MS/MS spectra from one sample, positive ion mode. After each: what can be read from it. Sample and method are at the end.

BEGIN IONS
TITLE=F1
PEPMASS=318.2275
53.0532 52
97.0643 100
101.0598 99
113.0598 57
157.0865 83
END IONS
Best ion formula, uncertain: C16H32NO5+. Confidence 0.88. The spectrum may be mixed. Retention 13.0 min. CE 30.
Annotated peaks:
- 97.0643 = C6H9O+
- 101.0598 = C5H9O2+
- 113.0598 = C6H9O2+
- 157.0865 = C8H13O3+

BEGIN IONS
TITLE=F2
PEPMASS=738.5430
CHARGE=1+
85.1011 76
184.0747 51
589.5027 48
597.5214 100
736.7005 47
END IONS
Best ion formula, uncertain: C42H77NO7P+. Likely class: Glycerophospholipids. Confidence 0.65. Retention 13.1 min. CE 30.
Annotated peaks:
- 85.1011 = C6H13+
- 184.0747 = C12H10NO+
- 597.5214 = C40H69O3+

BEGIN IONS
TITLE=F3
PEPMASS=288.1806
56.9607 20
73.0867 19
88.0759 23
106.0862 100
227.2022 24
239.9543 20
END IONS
The ion is C14H26NO5+. A better scan would help confirm this. Confidence 0.96. The spectrum may be mixed. Retention 13.1 min. CE 30.
Annotated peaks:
- 88.0759 = C4H10NO+
- 106.0862 = C4H12NO2+

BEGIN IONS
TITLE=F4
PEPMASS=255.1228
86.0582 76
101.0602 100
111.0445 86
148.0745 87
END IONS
Best ion formula, uncertain: C13H19O5+. Another ion of the same compound would help confirm this. Confidence 0.78. The spectrum may be mixed. Retention 13.1 min. CE 30.
Annotated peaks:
- 101.0602 = C5H9O2+
- 111.0445 = C6H7O2+

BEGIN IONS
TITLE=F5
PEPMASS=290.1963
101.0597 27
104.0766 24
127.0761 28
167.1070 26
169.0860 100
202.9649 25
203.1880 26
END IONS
Best ion formula, uncertain: C14H28NO5+. Another ion of the same compound would help confirm this. Much of the strong signal is not assigned to this ion. The spectrum may be mixed. Retention 13.1 min. CE 30.

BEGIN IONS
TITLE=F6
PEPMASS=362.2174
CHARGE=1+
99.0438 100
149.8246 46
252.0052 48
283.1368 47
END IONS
Best ion formula, uncertain: C17H32NO7+. A better scan would help confirm this. Much of the strong signal is not assigned to this ion. Retention 13.1 min. CE 30.

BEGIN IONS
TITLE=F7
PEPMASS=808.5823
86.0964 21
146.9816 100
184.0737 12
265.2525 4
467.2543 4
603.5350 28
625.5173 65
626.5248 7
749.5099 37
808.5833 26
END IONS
The ion is C44H84NNaO8P+. Likely class: Glycerophospholipids. Confidence 0.95. Retention 13.1 min. CE 30.
Annotated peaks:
- 86.0964 = C5H12N+
- 146.9816 = C2H5NaO4P+
- 265.2525 = C18H33O+
- 603.5350 = C39H71O4+
- 749.5099 = C41H75NaO8P+
- 808.5833 = C44H84NNaO8P+ precursor

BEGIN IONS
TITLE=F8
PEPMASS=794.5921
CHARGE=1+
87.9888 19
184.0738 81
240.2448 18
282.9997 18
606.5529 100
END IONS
Best ion formula, uncertain: C42H85NO10P+. A better scan would help confirm this. Retention 13.1 min. CE 30.

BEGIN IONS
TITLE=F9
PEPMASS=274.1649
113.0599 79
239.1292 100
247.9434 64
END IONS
The ion is C13H24NO5+. A better scan would help confirm this. Retention 13.1 min. CE 30.

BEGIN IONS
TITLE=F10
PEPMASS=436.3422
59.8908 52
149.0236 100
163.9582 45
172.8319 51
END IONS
Best ion formula, uncertain: C26H46NO4+. Much of the strong signal is not assigned to this ion. The spectrum may be mixed. Retention 13.1 min. CE 30.

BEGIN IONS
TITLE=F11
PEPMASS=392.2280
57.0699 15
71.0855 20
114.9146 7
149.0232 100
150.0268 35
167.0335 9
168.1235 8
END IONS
Best ion formula, uncertain: C18H34NO8+. The call may need more than this one scan. Confidence 0.73. The spectrum may be mixed. Retention 13.1 min. CE 30.
Annotated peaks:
- 57.0699 = C4H9+
- 71.0855 = C5H11+
- 149.0232 = C8H5O3+
- 167.0335 = C8H7O4+

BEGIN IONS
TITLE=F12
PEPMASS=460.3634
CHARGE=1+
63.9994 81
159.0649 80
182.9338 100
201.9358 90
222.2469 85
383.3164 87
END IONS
Best ion formula, uncertain: C25H50NO6+. Much of the strong signal is not assigned to this ion. Retention 13.1 min. CE 30.

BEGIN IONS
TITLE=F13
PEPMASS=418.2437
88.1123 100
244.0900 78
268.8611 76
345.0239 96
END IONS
Best ion formula, uncertain: C20H36NO8+. A better scan would help confirm this. Much of the strong signal is not assigned to this ion. Retention 13.1 min. CE 30.

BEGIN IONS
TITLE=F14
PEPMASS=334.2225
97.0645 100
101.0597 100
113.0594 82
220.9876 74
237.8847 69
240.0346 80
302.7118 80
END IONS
The ion is C16H32NO6+. A better scan would help confirm this. Much of the strong signal is not assigned to this ion. The spectrum may be mixed. Retention 13.1 min. CE 30.

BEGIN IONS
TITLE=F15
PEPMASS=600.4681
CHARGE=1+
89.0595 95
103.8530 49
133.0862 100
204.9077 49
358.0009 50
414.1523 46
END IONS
Tentatively Polidocanol, CCCCCCCCCCCCOCCOCCOCCOCCOCCOCCOCCOCCOCCO or a related isomer (C30H62O10, [M+NH4]+). Confidence 0.56. Retention 13.1 min. CE 30.
Annotated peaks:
- 89.0595 = C4H9O2+
- 133.0862 = C6H13O3+
Possible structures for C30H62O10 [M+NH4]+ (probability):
- Polidocanol, CCCCCCCCCCCCOCCOCCOCCOCCOCCOCCOCCOCCOCCO, p=56%
- CCCCCCOCCOCCOCCOCCOCCOCCOCCOCCOCCOCCCCCC, p=4%
- CCCCCCCCOCCOCCOCCOCCOCCOCCOCCOCCOCCOCCCC, p=3%
- CCCCCCCOCCOCCOCCOCCOCCOCCOCCOCCOCCOCCCCC, p=3%
- none of these, p=34%

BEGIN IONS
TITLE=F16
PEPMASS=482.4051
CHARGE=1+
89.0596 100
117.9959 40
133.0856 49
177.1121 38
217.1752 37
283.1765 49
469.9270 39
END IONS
Ion C25H56NO7+, likely [M+NH4]+ of C25H52O7; structure open. Likely class: Organooxygen compounds. A better scan would help confirm this. Confidence 0.92. Retention 13.1 min. CE 30.
Possible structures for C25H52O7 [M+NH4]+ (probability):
- CCCCCCCCCCCCCOCCOCCOCCOCCOCCOCCO, p=30%
- CCCCCCCCCCCC(C)OCCOCCOCCOCCOCCOCCO (in silico), p=4%
- CC(C)CCCCCCCCCCOCCOCCOCCOCCOCCOCCO, p=3%
- none of these, p=63%

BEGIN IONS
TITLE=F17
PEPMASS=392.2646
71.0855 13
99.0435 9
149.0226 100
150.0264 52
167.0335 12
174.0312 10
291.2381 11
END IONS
Best ion formula, uncertain: C19H38NO7+. The call may need more than this one scan. Confidence 0.52. The spectrum may be mixed. Retention 13.1 min. CE 30.
Annotated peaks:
- 71.0855 = C5H11+
- 99.0435 = C5H7O2+
- 149.0226 = C8H5O3+
- 167.0335 = C8H7O4+

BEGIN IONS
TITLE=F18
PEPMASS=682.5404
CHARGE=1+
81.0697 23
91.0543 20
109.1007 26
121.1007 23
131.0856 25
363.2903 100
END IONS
Best ion formula, uncertain: C43H72NO5+. Likely class: Glycerolipids. Confidence 0.89. Retention 13.2 min. CE 30.
Annotated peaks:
- 81.0697 = C6H9+
- 91.0543 = C7H7+
- 109.1007 = C8H13+
- 121.1007 = C9H13+
- 131.0856 = C10H11+

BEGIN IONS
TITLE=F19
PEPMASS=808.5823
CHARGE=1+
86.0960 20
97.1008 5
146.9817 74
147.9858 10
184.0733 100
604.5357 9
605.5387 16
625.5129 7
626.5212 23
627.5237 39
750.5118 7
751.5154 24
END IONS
Best ion formula, uncertain: C44H84NNaO8P+. Likely class: Glycerophospholipids. Confidence 0.53. Retention 13.2 min. CE 30.
Annotated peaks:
- 86.0960 = C5H12N+
- 97.1008 = C7H13+
- 146.9817 = C2H5NaO4P+

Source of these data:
Source: Caenorhabditis elegans
Acquired on: Thermo Orbitrap ID-X Tribrid
Run details: method: positive mode lipidomics, C18; medium: NGM plates with OP50, 51 mM NaCl; genotype: osm-8(dr170) ptr-23(dr180) double mutant; material: whole worms (day 1 adults); time: day 1 adult; sample source: C.Elegans tissue
Title: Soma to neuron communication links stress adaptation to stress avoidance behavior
